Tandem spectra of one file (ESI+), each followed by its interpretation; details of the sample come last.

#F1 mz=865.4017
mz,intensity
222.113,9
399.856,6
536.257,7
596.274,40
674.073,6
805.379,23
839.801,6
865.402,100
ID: Fragments: 805.379 C46H53N4O9+, 596.274 C35H38N3O6+. Ion formula probably C48H57N4O11+. (p = 0.57). tR 5.9 min.
Chance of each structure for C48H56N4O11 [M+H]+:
  CCC12C=CCN3CCC4(c5cc(C6(C(=O)OC)c7[nH]c8ccccc8c7CCN7CC8CC9(CC(=O)OC)CC87C6O9)c(OC)cc5N(C)C4C(O)(C(=O)OC)C1OC(C)=O)C32 (in silico), p=0.12
  other, p=0.88

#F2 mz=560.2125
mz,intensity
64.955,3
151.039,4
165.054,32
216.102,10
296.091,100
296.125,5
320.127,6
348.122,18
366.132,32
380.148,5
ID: Formula candidates: C28H34NO11+ 0.83. Under C28H34NO11+: fragment formulas: 348.122 C21H18NO4+, 296.091 C17H14NO4+, 216.102 C13H14NO2+, 165.054 C9H9O3+. tR 5.9 min.

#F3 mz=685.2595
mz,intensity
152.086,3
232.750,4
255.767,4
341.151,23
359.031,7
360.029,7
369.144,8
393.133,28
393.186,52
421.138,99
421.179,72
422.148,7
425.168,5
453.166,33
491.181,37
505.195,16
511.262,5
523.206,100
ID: Losses from the precursor: C6H10O5 to 523.206, C6H12O6 to 505.195. tR 5.9 min.

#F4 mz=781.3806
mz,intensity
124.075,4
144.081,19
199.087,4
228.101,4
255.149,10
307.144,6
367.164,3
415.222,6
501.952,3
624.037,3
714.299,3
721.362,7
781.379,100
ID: Losses from the precursor: C2H4O2 to 721.362. Fragments with one fitting formula: 144.081 C10H10N+. tR 6.1 min.

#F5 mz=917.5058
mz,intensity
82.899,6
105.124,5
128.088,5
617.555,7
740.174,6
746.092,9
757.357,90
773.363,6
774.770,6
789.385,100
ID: Ion formula probably C46H75O18+. The selected precursor is its M+2 isotope peak. tR 6.1 min.

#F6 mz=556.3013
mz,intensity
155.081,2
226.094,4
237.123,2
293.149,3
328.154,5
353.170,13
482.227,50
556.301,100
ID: Formula candidates: C30H42N3O7+ 0.13. tR 6.3 min.

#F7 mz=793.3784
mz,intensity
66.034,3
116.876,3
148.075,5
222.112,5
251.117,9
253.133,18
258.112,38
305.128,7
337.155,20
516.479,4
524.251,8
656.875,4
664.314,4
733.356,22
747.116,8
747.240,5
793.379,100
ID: Losses from the precursor: C2H4O2 to 733.356. Fragments with one fitting formula: 66.034 C4H4N+. tR 6.3 min.

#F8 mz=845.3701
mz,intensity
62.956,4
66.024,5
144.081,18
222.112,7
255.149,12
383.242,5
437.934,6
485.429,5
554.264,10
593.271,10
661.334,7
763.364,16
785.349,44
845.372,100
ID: Fragment formulas: 785.349 C44H50N4NaO8+, 255.149 C16H19N2O+, 222.112 C12H16NO3+, 144.081 C10H10N+. Ion C46H54N4NaO10+, likely [M+Na]+ of C46H54N4O10; structure open. (p = 0.75). tR 6.4 min.
Chance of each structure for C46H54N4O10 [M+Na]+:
  Vinformide, CCC12CN3CCc4c([nH]c5ccccc45)C(C(=O)OC)(c4cc5c(cc4OC)N(C=O)C4C(O)(C(=O)OC)C(OC(C)=O)C6(CC)C=CCN7CCC54C76)CC(C3)C1O2, p=0.15
  CCC1=CN(C=O)CCc2c([nH]c3ccccc23)C(C(=O)OC)(c2cc3c(cc2OC)N(C)C2C(O)(C(=O)OC)C(OC(C)=O)C4(CC)C=CCN5CCC32C54)CC(=O)C1, p=0.07
  CCC12CN3CCc4c([nH]c5ccccc45)C(C(=O)OC)(c4cc5c(cc4OC)N(C)C4C(O)(C(=O)OC)C(OC(C)=O)C6(CC)C=CCN7CCC54C76)CC(C3=O)C1O2, p=0.03
  other, p=0.75

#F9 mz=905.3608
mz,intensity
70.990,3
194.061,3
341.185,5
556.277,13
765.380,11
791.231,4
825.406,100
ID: Ion formula probably C39H62NaO22+. This ion alone may not settle the call. Much of the strong signal is not assigned to this ion. tR 6.5 min.

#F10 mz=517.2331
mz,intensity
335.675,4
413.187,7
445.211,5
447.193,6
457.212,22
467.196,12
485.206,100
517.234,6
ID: Peaks explained: 485.206 C29H29N2O5+, 467.196 C29H27N2O4+, 457.212 C28H29N2O4+. Ion formula probably C30H33N2O6+. (p = 0.68). tR 6.7 min.

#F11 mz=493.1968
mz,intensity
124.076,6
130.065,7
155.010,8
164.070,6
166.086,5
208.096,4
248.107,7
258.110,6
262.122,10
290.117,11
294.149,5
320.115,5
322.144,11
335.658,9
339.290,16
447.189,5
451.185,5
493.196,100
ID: Losses from the precursor: C2H2O to 451.185, C8H13NO5 to 290.117. Fragments with one fitting formula: 130.065 C9H8N+, 124.076 C7H10NO+. tR 6.8 min.

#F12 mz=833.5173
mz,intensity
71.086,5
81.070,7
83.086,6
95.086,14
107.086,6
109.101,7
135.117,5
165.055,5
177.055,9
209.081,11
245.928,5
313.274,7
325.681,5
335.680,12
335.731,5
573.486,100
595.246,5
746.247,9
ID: Fragments: 573.486 C37H65O4+, 95.086 C7H11+. Ion formula probably C43H78O13P+. (p = 0.58). tR 6.8 min.

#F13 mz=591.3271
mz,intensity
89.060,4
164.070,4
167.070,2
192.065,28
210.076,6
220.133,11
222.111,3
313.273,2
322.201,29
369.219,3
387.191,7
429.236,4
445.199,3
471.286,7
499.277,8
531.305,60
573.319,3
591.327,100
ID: Formula candidates: C31H47N2O9+ 0.43. Losses from the precursor: C2H4O2 to 531.305. Fragments with one fitting formula: 89.060 C4H9O2+. tR 6.8 min.

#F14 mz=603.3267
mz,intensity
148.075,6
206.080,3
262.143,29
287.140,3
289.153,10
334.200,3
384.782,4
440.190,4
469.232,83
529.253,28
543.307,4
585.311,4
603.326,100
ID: Formula candidates: C32H47N2O9+ 0.13. tR 6.9 min.

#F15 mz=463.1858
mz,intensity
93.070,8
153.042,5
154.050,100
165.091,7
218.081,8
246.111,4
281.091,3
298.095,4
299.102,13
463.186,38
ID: Main product ions: 299.102 C16H15N2O4+, 154.050 C7H8NO3+. Ion C26H27N2O6+, likely [M+H]+ of C26H26N2O6; structure open. (p = 0.75). tR 7.0 min.

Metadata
Source: Catharanthus roseus
Mass spectrometer: Orbitrap Fusion
Study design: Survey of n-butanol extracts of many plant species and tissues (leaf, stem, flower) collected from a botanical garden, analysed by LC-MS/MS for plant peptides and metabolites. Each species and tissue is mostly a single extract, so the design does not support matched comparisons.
Setting: botanical garden, adult live plants
Material: leaf
Project: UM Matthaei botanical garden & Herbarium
